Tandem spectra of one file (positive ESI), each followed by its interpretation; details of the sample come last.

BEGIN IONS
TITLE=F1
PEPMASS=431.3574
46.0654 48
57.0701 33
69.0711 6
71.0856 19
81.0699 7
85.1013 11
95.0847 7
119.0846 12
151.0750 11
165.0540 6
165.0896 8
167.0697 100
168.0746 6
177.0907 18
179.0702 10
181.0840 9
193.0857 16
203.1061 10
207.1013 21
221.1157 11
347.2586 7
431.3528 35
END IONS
By mass alone: 95.0847 C7H11+, 85.1013 C6H13+, 81.0699 C6H9+, 71.0856 C5H11+, 57.0701 C4H9+, 46.0654 C2H8N+.

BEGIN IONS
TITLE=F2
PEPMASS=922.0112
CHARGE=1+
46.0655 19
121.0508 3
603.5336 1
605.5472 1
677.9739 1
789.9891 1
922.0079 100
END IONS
By mass alone: 121.0508 C5H5N4+, 46.0655 C2H8N+.

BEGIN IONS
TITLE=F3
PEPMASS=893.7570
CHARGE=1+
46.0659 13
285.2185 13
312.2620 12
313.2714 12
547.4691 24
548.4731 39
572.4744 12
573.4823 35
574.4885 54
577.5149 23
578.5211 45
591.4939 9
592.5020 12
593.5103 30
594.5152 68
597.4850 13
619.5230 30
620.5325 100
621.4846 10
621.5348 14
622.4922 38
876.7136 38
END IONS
No confident match or formula.

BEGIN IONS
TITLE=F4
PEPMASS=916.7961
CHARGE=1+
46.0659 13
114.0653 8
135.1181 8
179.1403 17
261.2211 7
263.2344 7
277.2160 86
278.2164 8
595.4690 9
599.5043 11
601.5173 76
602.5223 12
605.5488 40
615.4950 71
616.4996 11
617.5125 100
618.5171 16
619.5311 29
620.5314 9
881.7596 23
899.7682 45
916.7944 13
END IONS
Best ion formula, uncertain: C57H106NO7+.
Peaks: 916.7944 C57H106NO7+ precursor; 899.7682 C57H103O7+ loss of NH3; 881.7596 C57H101O6+ loss of H2O + NH3; 619.5311 C39H71O5+; 617.5125 C39H69O5+; 615.4950 C39H67O5+; 605.5488 C39H73O4+; 601.5173 C39H69O4+; 599.5043 C39H67O4+; 277.2160 C18H29O2+; 261.2211 C18H29O+

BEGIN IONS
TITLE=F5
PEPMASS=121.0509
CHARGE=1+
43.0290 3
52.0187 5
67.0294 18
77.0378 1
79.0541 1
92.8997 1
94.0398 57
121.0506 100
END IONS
[M+H]+ of C5H4N4, probably Purine, c1ncc2nc[nH]c2n1.
Peaks: 121.0506 C5H5N4+ precursor; 94.0398 C4H4N3+ loss of HCN; 67.0294 C3H3N2+ loss of C2H2N2; 52.0187 C3H2N+ loss of C2H3N3
Structure candidates for C5H4N4 [M+H]+, most likely first: Purine, c1ncc2nc[nH]c2n1, p=0.86; something else, p=0.14

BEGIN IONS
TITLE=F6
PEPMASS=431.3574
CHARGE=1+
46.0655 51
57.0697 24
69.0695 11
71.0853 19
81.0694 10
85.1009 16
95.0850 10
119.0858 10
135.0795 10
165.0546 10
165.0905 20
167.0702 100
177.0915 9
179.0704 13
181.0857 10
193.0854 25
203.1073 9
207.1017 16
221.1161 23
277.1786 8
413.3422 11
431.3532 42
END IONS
By mass alone: 119.0858 C9H11+, 95.0850 C7H11+, 85.1009 C6H13+, 81.0694 C6H9+, 71.0853 C5H11+, 69.0695 C5H9+, 57.0697 C4H9+, 46.0655 C2H8N+.

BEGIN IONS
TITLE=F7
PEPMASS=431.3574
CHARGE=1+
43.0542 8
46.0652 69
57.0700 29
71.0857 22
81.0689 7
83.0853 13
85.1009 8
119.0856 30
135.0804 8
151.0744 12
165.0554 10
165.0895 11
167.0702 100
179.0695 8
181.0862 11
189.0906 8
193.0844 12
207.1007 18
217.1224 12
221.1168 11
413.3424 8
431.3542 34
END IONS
By mass alone: 135.0804 C9H11O+, 119.0856 C9H11+, 85.1009 C6H13+, 83.0853 C6H11+, 71.0857 C5H11+, 57.0700 C4H9+, 46.0652 C2H8N+, 43.0542 C3H7+.

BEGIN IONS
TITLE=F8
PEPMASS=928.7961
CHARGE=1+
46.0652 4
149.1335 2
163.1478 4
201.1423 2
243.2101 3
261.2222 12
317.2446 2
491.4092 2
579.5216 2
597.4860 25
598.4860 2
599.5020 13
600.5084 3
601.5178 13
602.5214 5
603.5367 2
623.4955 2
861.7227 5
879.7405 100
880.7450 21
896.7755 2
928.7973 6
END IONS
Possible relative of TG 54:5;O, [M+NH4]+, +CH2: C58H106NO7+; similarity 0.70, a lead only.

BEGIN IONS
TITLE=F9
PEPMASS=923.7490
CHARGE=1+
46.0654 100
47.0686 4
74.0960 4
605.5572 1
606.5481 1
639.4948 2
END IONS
Best ion formula, uncertain: C57H104KO6+. Some main peaks are unassigned, so the spectrum may be mixed.

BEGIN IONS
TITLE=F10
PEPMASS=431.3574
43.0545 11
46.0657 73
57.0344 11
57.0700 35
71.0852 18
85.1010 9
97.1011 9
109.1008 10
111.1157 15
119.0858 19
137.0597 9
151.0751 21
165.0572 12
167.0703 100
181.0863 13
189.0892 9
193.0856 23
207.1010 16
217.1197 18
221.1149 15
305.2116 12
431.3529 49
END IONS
By mass alone: 119.0858 C9H11+, 109.1008 C8H13+, 97.1011 C7H13+, 85.1010 C6H13+, 71.0852 C5H11+, 57.0700 C4H9+, 46.0657 C2H8N+, 43.0545 C3H7+.

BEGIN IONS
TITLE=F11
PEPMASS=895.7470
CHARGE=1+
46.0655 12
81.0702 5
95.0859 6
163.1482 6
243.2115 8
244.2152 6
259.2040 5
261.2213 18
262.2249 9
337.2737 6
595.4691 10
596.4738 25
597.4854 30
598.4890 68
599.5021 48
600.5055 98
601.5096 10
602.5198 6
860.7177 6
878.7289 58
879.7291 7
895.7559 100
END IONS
By mass alone: 163.1482 C12H19+, 95.0859 C7H11+, 81.0702 C6H9+, 46.0655 C2H8N+.

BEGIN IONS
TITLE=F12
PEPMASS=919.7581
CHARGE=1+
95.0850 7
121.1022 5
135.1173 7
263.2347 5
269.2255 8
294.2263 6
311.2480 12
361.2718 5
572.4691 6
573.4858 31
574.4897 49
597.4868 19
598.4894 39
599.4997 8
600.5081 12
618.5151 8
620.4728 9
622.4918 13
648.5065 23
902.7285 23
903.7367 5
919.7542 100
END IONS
Precursor loses NH3 to 902.7285. By mass alone: 135.1173 C10H15+, 95.0850 C7H11+.

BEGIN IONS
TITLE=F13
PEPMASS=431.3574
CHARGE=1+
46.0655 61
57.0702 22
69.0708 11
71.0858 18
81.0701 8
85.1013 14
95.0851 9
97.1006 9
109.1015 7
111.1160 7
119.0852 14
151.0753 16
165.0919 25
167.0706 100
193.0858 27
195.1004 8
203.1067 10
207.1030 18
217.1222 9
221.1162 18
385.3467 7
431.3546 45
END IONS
By mass alone: 167.0706 C9H11O3+, 119.0852 C9H11+, 111.1160 C8H15+, 109.1015 C8H13+, 97.1006 C7H13+, 95.0851 C7H11+, 85.1013 C6H13+, 81.0701 C6H9+, 71.0858 C5H11+, 57.0702 C4H9+, 46.0655 C2H8N+.

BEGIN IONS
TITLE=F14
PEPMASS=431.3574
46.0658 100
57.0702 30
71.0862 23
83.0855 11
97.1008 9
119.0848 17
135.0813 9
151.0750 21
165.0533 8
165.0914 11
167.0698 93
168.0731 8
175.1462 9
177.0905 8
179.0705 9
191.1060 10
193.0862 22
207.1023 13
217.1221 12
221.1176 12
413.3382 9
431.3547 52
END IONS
By mass alone: 165.0914 C10H13O2+, 119.0848 C9H11+, 97.1008 C7H13+, 83.0855 C6H11+, 57.0702 C4H9+, 46.0658 C2H8N+.

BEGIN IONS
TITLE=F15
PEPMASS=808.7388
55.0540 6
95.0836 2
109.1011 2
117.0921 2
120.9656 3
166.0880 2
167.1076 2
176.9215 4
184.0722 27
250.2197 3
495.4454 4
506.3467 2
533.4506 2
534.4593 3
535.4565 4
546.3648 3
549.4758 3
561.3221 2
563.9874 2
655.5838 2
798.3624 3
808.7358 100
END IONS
By mass alone: 109.1011 C8H13+, 55.0540 C4H7+.

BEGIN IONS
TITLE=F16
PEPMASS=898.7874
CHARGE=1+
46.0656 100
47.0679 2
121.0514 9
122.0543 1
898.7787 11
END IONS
Best ion formula, uncertain: C57H104NO6+.

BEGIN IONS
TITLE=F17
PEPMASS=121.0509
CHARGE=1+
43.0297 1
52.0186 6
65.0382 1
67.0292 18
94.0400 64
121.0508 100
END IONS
[M+H]+ of C5H4N4, probably Purine, c1ncc2nc[nH]c2n1.
Peaks: 121.0508 C5H5N4+ precursor; 94.0400 C4H4N3+ loss of HCN; 67.0292 C3H3N2+ loss of C2H2N2; 52.0186 C3H2N+ loss of C2H3N3
Structure candidates for C5H4N4 [M+H]+, most likely first: Purine, c1ncc2nc[nH]c2n1, p=0.86; something else, p=0.14

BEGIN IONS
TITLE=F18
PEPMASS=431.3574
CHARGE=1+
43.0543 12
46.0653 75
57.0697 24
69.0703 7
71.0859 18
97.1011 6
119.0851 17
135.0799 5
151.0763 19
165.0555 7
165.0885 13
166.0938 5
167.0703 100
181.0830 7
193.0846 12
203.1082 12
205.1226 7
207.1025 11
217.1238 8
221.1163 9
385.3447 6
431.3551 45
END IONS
By mass alone: 167.0703 C9H11O3+, 119.0851 C9H11+, 97.1011 C7H13+, 71.0859 C5H11+, 69.0703 C5H9+, 57.0697 C4H9+, 46.0653 C2H8N+, 43.0543 C3H7+.

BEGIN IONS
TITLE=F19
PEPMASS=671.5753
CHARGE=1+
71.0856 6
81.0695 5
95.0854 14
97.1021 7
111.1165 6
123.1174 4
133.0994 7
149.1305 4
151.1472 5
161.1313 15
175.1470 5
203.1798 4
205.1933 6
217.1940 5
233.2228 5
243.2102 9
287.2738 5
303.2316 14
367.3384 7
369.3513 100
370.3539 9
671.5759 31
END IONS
Tentatively the lipid CE 20:5 (C47H74O2, [M+H]+).
Peaks: 671.5759 C47H75O2+ precursor; 369.3513 C27H45+; 303.2316 C20H31O2+; 287.2738 C21H35+; 243.2102 C18H27+; 217.1940 C16H25+; 203.1798 C15H23+; 175.1470 C13H19+; 151.1472 C11H19+; 123.1174 C9H15+; 111.1165 C8H15+; 95.0854 C7H11+; 81.0695 C6H9+; 71.0856 C5H11+

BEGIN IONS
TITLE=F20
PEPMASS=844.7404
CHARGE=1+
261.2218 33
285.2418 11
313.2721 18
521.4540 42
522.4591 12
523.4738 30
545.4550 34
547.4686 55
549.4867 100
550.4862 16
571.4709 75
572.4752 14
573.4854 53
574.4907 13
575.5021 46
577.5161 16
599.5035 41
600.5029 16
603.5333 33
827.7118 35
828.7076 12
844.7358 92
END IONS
The ion is C53H98NO6+. This scan alone may not settle the call.
Peaks: 844.7358 C53H98NO6+ precursor; 828.7076 C52H94NO6+ loss of CH4; 827.7118 C53H95O6+ loss of NH3; 603.5333 C39H71O4+; 599.5035 C39H67O4+; 577.5161 C37H69O4+; 575.5021 C37H67O4+; 573.4854 C37H65O4+; 571.4709 C37H63O4+; 549.4867 C35H65O4+; 545.4550 C35H61O4+; 521.4540 C33H61O4+; 313.2721 C19H37O3+; 285.2418 C17H33O3+; 261.2218 C18H29O+

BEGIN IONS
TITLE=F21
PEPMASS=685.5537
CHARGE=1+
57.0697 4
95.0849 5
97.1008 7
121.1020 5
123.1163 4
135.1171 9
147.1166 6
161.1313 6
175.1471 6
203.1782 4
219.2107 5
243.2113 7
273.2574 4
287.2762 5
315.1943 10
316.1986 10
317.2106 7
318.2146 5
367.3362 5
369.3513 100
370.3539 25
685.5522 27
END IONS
By mass alone: 147.1166 C11H15+, 135.1171 C10H15+, 97.1008 C7H13+.

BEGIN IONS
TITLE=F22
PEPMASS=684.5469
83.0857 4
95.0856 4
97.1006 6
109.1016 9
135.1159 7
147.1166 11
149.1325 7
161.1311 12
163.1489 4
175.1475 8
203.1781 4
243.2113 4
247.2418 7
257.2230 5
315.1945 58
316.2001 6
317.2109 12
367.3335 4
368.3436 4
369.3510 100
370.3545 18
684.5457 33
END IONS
By mass alone: 149.1325 C11H17+, 147.1166 C11H15+, 109.1016 C8H13+, 97.1006 C7H13+.

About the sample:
Source: Homo sapiens
Acquired on: 6545 Q-TOF LC/MS
This injection: dose: 10 uL injection
Data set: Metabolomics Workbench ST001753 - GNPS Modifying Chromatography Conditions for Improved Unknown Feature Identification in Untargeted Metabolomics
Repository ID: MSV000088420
